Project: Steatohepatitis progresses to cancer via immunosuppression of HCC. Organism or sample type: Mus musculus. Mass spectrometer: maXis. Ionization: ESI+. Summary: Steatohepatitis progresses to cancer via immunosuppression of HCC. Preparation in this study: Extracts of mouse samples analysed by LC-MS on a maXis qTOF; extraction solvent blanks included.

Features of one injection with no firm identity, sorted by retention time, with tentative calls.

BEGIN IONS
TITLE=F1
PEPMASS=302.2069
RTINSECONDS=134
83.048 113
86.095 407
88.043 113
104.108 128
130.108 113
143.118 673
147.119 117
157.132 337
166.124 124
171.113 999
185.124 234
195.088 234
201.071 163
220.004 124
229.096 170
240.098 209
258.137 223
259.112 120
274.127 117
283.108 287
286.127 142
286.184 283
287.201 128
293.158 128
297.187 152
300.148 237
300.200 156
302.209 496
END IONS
Composition C14H28N3O4+; not identified further. This scan alone may not settle the call.

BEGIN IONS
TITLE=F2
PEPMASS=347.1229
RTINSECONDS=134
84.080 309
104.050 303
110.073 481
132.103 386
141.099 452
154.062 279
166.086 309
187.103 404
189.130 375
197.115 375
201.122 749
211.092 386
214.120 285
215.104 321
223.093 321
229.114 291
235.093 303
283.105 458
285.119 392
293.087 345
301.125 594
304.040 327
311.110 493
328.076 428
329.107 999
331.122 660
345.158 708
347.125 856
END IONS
Best ion formula, uncertain: C17H19N2O6+. This scan alone may not settle the call.

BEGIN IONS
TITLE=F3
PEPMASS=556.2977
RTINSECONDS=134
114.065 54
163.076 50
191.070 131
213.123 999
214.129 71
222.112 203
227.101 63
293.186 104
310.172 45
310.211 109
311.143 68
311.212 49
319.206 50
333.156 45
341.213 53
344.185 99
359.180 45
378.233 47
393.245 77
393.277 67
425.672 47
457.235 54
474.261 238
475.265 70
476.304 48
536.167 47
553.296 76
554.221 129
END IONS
C25H42N5O9+; most likely C25H41N5O9 as [M+H]+. No structure assigned. This scan alone may not settle the call. Estimated probability 0.84.
Assigned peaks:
393.277 = C22H37N2O4+ loss of C3H5N3O5
378.233 = C15H32N5O6+ loss of C10H10O3
344.185 = C20H26NO4+
311.143 = C11H23N2O8+
310.172 = C10H24N5O6+
293.186 = C16H25N2O3+
222.112 = C12H16NO3+
213.123 = C10H17N2O3+
191.070 = C11H11O3+
163.076 = C10H11O2+
114.065 = C4H8N3O+

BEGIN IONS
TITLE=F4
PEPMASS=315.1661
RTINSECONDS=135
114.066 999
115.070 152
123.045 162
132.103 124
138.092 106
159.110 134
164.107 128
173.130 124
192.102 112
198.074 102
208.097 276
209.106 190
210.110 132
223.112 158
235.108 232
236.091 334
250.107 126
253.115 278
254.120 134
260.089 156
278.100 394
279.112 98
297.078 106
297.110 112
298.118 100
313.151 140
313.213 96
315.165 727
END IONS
Formula: undetermined. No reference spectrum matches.

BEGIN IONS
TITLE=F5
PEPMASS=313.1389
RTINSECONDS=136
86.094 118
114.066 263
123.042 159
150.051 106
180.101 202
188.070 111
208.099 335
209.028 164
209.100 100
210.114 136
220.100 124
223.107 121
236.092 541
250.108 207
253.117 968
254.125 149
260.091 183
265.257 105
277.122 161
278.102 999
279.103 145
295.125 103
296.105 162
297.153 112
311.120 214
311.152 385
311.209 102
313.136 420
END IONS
Best ion formula, uncertain: C14H21N2O6+. Estimated probability 0.80.
Assigned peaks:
313.136 = C14H21N2O6+ precursor
278.102 = C14H16NO5+ loss of H2O + NH3
260.091 = C14H14NO4+ loss of 2 H2O + NH3
253.117 = C12H17N2O4+ loss of C2H4O2
250.108 = C13H16NO4+ loss of CH5NO2
236.092 = C12H14NO4+ loss of C2H7NO2
223.107 = C11H15N2O3+ loss of C3H6O3
210.114 = C11H16NO3+ loss of C3H5NO3
208.099 = C11H14NO3+ loss of C3H7NO3
188.070 = C11H10NO2+ loss of C3H11NO4
180.101 = C10H14NO2+ loss of C4H7NO4
123.042 = C7H7O2+ loss of C7H14N2O4

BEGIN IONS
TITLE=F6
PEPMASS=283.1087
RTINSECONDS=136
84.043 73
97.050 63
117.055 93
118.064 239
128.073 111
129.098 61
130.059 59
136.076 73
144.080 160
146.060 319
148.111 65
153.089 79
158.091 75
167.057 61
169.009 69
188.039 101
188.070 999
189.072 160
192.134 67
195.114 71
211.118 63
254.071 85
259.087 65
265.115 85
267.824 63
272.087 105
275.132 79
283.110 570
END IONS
C16H15N2O3+; most likely C16H14N2O3 as [M+H]+. No structure assigned. Estimated probability 0.82.
Assigned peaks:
283.110 = C16H15N2O3+ precursor
188.070 = C11H10NO2+ loss of C5H5NO
146.060 = C9H8NO+ loss of C7H7NO2
144.080 = C10H10N+ loss of C6H5NO3
136.076 = C8H10NO+ loss of C8H5NO2
118.064 = C8H8N+ loss of C8H7NO3
117.055 = C5H9O3+ loss of C11H6N2
84.043 = C4H6NO+ loss of C12H9NO2

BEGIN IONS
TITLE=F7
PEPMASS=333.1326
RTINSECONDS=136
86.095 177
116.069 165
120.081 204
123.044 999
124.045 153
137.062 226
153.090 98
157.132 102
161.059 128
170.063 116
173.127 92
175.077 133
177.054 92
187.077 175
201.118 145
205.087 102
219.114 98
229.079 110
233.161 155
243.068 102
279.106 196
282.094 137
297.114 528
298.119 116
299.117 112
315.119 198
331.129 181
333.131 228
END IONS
Losses from the precursor: C6H10O4 to 187.077. Low-mass fragments fit 86.095 C5H12N+. Formula: undetermined. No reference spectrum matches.

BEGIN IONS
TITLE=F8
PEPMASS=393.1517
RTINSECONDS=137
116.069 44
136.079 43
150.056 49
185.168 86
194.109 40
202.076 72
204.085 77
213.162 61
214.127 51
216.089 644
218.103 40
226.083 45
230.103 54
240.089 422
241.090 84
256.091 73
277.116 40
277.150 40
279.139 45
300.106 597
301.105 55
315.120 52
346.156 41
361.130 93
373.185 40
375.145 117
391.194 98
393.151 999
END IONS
Tentatively COC(=O)NC(C(=O)OC)C(O)Cc1c(C)nc2n(C)c3nc[nH]c3c(=O)n12 (C16H20N6O6, [M+H]+). Estimated probability 0.61.
Assigned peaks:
393.151 = C16H21N6O6+ precursor
315.120 = C14H15N6O3+ loss of C2H6O3
301.105 = C13H13N6O3+ loss of C3H8O3
256.091 = C10H14N3O5+ loss of C6H7N3O
226.083 = C9H12N3O4+ loss of C7H9N3O2
150.056 = C8H8NO2+
Candidates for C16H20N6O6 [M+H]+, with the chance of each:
COC(=O)NC(C(=O)OC)C(O)Cc1c(C)nc2n(C)c3nc[nH]c3c(=O)n12 (0.61)
COC(=O)NC(CC(O)c1c(C)nc2n(C)c3nc[nH]c3c(=O)n12)C(=O)OC (in silico) (0.03)
something else (0.36)

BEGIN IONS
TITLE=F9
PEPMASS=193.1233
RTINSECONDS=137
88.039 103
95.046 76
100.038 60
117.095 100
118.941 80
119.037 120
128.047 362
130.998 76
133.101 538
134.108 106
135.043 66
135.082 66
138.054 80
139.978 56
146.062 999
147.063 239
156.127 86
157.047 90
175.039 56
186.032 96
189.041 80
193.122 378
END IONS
Composition C12H17O2+; not identified further. This scan alone may not settle the call.

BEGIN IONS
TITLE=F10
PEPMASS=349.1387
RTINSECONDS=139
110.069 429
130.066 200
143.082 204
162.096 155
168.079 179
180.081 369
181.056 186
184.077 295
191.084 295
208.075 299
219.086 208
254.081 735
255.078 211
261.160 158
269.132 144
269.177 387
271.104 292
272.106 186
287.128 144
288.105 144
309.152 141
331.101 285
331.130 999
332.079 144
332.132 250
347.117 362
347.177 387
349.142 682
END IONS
Best ion formula, uncertain: C17H21N2O6+. This scan alone may not settle the call. Estimated probability 0.73.
Assigned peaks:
349.142 = C17H21N2O6+ precursor
331.130 = C17H19N2O5+ loss of H2O
261.160 = C15H21N2O2+ loss of C2O4
255.078 = C14H11N2O3+ loss of C3H10O3
254.081 = C15H12NO3+ loss of C2H9NO3
219.086 = C9H15O6+ loss of C8H6N2
208.075 = C14H10NO+ loss of C3H11NO5
191.084 = C15H11+ loss of C2H10N2O6
184.077 = C12H10NO+ loss of C5H11NO5
180.081 = C13H10N+ loss of C4H11NO6
168.079 = C12H10N+ loss of C5H11NO6
143.082 = C6H11N2O2+
130.066 = C9H8N+

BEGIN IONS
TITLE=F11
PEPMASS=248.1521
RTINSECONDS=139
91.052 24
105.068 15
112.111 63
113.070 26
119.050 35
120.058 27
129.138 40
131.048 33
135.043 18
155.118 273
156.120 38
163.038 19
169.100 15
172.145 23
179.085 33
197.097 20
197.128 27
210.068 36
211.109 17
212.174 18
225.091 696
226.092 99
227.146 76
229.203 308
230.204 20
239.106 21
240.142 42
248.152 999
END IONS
Low-mass fragments fit 129.138 C7H17N2+, 112.111 C7H14N+. Formula: undetermined. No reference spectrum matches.

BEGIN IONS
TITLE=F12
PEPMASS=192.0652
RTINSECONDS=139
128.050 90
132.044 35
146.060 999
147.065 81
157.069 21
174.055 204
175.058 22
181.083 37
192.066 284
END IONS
Likely (2-oxo-2,3-dihydro-1H-indol-3-yl)acetic acid, O=C(O)CC1C(O)=Nc2ccccc21 (C10H9NO3, [M+H]+). Class: Indoles and derivatives. Estimated probability 0.78.
Assigned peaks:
192.066 = C10H10NO3+ precursor
174.055 = C10H8NO2+ loss of H2O
146.060 = C9H8NO+ loss of CH2O2
128.050 = C9H6N+ loss of CH2O2 + H2O
Candidates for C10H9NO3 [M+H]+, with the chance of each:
(2-oxo-2,3-dihydro-1H-indol-3-yl)acetic acid, O=C(O)CC1C(O)=Nc2ccccc21 (0.78)
4-hydroxy-1,2-dihydroquinoline-2-carboxylic acid, O=C(O)C1C=C(O)c2ccccc2N1 (0.03)
something else (0.19)

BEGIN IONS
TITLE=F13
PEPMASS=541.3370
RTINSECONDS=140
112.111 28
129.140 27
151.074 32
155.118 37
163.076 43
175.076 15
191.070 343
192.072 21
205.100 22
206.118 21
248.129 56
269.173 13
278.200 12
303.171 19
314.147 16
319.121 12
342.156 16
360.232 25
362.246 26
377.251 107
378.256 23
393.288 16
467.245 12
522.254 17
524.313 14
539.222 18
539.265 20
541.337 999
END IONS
C30H45N4O5+; most likely C30H44N4O5 as [M+H]+. No structure assigned. Estimated probability 0.84.
Assigned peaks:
541.337 = C30H45N4O5+ precursor
524.313 = C30H42N3O5+ loss of NH3
377.251 = C20H33N4O3+ loss of C10H12O2
360.232 = C25H30NO+ loss of C5H15N3O4
314.147 = C17H20N3O3+
248.129 = C14H18NO3+
206.118 = C12H16NO2+
205.100 = C16H13+
191.070 = C11H11O3+
175.076 = C11H11O2+
163.076 = C10H11O2+
155.118 = C8H15N2O+
129.140 = C7H17N2+
112.111 = C7H14N+

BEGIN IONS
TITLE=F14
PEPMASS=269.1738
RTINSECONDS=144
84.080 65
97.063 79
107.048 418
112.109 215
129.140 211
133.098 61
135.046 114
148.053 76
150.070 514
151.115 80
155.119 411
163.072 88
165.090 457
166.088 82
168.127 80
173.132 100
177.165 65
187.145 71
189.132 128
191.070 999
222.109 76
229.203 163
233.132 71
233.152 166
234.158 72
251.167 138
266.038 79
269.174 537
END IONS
Best ion formula, uncertain: C15H25O4+. This scan alone may not settle the call. Some main peaks are unassigned, so the spectrum may be mixed.

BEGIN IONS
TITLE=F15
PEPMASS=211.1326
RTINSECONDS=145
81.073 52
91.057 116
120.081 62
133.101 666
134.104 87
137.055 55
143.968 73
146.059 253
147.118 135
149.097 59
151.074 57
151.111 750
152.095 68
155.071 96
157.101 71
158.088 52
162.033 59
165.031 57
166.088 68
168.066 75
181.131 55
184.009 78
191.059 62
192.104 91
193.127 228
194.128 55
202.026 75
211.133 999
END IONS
C12H19O3+; most likely C12H18O3 as [M+H]+. No structure assigned. Estimated probability 0.90.
Assigned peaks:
211.133 = C12H19O3+ precursor
157.101 = C12H13+ loss of 3 H2O
155.071 = C8H11O3+ loss of C4H8
151.111 = C10H15O+ loss of C2H4O2
151.074 = C9H11O2+ loss of C3H8O
149.097 = C10H13O+ loss of C2H6O2
147.118 = C11H15+ loss of CH2O2 + H2O
133.101 = C10H13+ loss of C2H6O3
Candidates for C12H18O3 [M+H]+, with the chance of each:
Jasmonic acid, CCC=CCC1C(=O)CCC1CC(=O)O (0.34)
2-(3-oxo-2-pent-4-enylcyclopentyl)acetic acid, C=CCCCC1C(=O)CCC1CC(=O)O (0.04)
Botryosphaerinone, CCC=CCC1CC(=O)CC1CC(=O)O (0.03)
something else (0.59)

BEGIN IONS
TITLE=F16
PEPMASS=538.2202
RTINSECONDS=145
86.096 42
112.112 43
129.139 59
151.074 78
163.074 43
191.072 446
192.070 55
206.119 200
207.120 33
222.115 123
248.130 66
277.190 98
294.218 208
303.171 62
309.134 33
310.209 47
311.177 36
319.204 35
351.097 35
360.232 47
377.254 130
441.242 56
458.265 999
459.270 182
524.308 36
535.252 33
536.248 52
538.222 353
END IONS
Best ion formula, uncertain: C25H36N3O8S+. This scan alone may not settle the call. Estimated probability 0.75.
Assigned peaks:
538.222 = C25H36N3O8S+ precursor
458.265 = C25H36N3O5+ loss of SO3
441.242 = C25H33N2O5+ loss of H3NO3S
277.190 = C16H25N2O2+
192.070 = C7H14NO3S+
151.074 = C9H11O2+
129.139 = C7H17N2+
112.112 = C7H14N+
86.096 = C5H12N+

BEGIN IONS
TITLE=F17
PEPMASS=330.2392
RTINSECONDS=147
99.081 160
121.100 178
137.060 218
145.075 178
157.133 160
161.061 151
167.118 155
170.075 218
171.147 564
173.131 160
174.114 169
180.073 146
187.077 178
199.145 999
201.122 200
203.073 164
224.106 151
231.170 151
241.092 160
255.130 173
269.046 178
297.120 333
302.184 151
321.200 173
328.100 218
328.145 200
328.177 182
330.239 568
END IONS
Best ion formula, uncertain: C16H32N3O4+. This scan alone may not settle the call.

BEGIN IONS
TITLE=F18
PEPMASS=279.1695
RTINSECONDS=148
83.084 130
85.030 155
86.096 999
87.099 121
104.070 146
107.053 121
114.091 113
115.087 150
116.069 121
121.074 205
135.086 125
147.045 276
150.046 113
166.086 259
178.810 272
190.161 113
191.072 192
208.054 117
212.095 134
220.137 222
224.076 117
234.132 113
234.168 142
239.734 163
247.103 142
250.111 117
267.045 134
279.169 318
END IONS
C15H23N2O3+; most likely C15H22N2O3 as [M+H]+. No structure assigned. This scan alone may not settle the call. Estimated probability 0.86.
Assigned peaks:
279.169 = C15H23N2O3+ precursor
191.072 = C11H11O3+ loss of C4H12N2
190.161 = C13H20N+ loss of C2H3NO3
166.086 = C9H12NO2+ loss of C6H11NO
147.045 = C9H7O2+ loss of C6H16N2O
116.069 = C5H10NO2+ loss of C10H13NO
115.087 = C5H11N2O+ loss of C10H12O2
114.091 = C6H12NO+ loss of C9H11NO2
104.070 = C4H10NO2+ loss of C11H13NO
86.096 = C5H12N+ loss of C10H11NO3
83.084 = C6H11+ loss of C9H12N2O3
Candidates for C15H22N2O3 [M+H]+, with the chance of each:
H-Ile-Phe, CCC(C)C(N)C(=O)NC(Cc1ccccc1)C(=O)O (0.29)
H-Leu-Phe-OH, CC(C)CC(N)C(=O)NC(Cc1ccccc1)C(=O)O (0.09)
something else (0.62)

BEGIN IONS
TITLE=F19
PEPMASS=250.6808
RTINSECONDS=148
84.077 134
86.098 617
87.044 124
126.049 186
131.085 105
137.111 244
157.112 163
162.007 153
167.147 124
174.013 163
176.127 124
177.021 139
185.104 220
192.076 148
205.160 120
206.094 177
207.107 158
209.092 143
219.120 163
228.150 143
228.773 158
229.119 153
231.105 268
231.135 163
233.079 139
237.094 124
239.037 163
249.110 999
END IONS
Formula: undetermined. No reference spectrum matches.
